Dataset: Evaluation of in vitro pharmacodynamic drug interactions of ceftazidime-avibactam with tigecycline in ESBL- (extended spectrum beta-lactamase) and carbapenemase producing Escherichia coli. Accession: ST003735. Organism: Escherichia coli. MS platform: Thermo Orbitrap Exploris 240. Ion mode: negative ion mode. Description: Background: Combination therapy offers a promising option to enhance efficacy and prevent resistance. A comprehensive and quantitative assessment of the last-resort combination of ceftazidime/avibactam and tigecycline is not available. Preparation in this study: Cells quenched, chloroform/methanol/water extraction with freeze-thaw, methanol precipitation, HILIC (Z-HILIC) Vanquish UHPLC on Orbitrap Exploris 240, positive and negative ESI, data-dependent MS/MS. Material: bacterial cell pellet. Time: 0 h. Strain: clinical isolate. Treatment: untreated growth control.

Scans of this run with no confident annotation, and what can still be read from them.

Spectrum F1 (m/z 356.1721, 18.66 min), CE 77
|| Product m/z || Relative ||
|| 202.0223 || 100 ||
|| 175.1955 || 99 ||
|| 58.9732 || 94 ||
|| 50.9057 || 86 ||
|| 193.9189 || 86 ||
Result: Best ion formula, uncertain: C17H26NO7-. A better scan would help confirm this. Some main peaks are unassigned, so the spectrum may be mixed.

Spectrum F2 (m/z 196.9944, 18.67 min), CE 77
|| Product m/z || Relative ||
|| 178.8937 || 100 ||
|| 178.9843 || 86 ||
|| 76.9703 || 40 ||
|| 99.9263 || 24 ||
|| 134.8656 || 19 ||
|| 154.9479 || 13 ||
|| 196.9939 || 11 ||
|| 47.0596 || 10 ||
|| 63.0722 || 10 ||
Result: Reads as inorganic or metal-containing ion. The spectrum may be mixed.

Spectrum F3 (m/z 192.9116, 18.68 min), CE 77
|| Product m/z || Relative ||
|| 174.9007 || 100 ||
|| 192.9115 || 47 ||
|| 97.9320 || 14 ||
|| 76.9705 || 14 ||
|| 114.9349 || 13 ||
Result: Reads as inorganic or metal-containing ion. A better scan would help confirm this.

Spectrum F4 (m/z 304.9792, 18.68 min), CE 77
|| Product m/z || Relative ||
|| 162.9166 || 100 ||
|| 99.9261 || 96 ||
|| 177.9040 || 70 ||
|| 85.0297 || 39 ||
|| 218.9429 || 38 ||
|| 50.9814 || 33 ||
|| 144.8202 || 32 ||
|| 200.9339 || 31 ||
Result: Reads as inorganic or metal-containing ion.

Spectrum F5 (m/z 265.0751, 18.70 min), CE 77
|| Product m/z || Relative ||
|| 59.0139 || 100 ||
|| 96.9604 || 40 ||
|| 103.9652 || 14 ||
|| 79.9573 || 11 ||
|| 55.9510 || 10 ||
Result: C10H17O6S-; most likely C10H18O6S as [M-H]-. No structure assigned. A better scan would help confirm this.
Annotated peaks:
96.9604 HO4S-
59.0139 C2H3O2-

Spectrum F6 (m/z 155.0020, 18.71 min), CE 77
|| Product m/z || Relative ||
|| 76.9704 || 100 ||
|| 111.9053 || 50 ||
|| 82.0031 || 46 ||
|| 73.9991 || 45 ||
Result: Best ion formula, uncertain: C3H7O5S-. A better scan would help confirm this.

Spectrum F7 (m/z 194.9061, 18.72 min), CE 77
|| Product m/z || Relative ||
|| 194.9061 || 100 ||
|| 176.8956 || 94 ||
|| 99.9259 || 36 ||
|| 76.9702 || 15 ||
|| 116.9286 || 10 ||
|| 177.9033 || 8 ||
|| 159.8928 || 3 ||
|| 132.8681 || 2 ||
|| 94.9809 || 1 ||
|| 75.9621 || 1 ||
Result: Reads as inorganic or metal-containing ion.

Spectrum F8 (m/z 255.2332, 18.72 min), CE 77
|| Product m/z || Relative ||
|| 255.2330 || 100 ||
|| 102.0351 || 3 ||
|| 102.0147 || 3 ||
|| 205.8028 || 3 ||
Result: Best ion formula, uncertain: C16H31O2-.

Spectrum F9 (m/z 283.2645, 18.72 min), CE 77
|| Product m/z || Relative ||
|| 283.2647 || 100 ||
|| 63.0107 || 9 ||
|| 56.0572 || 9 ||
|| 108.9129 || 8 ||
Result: Ion formula C18H35O2-; adduct and structure open.

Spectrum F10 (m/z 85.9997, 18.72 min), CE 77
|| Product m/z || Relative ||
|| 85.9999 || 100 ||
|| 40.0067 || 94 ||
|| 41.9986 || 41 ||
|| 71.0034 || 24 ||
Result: Ion formula CN3O2-; adduct and structure open.

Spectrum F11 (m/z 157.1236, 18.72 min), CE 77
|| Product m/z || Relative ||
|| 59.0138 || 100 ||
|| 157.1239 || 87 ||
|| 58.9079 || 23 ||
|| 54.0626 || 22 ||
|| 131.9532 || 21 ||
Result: C9H17O2-; most likely C9H18O2 as [M-H]-. No structure assigned. The spectrum may be mixed.
Chance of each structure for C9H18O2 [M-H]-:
Heptyl acetate, CCCCCCCOC(C)=O: 28%
not listed: 72%
Annotated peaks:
157.1239 precursor
59.0138 C2H3O2-

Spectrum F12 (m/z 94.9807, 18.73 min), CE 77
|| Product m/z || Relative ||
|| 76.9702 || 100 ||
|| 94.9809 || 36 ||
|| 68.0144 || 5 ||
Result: Ion formula CH3O3S-; adduct and structure open. A better scan would help confirm this.
Chance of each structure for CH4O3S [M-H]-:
Methanesulfonic acid, CS(=O)(=O)O: 26%
C=S(=O)(O)O: 5%
hydroxymethanesulfinic acid, O=S(O)CO: 3%
not listed: 66%
Annotated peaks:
94.9809 precursor
76.9702 CHO2S-

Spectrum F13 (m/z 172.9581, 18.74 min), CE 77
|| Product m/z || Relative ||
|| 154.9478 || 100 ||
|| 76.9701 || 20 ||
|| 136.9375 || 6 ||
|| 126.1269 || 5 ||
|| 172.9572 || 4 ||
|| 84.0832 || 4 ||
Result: Best ion formula, uncertain: C2H5O5S2-. A better scan would help confirm this.
Annotated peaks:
172.9572 precursor
154.9478 C2H3O4S2-
136.9375 C2HO3S2-
76.9701 CHO2S-

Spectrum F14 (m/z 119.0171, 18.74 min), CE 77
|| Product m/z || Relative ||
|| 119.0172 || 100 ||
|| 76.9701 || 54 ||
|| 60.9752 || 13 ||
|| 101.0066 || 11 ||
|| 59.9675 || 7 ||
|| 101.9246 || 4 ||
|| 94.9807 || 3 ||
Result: Best ion formula, uncertain: C4H7O2S-. Likely class: Sulfonyls.
Annotated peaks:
119.0172 precursor
101.0066 C4H5OS-
76.9701 CHO2S-
60.9752 CHOS-

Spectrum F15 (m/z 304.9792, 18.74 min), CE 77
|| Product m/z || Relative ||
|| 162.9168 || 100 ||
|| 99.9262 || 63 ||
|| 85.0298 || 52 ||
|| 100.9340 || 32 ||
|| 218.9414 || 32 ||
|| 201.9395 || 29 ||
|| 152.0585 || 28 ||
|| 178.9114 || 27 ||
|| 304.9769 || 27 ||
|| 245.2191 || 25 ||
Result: Reads as inorganic or metal-containing ion.
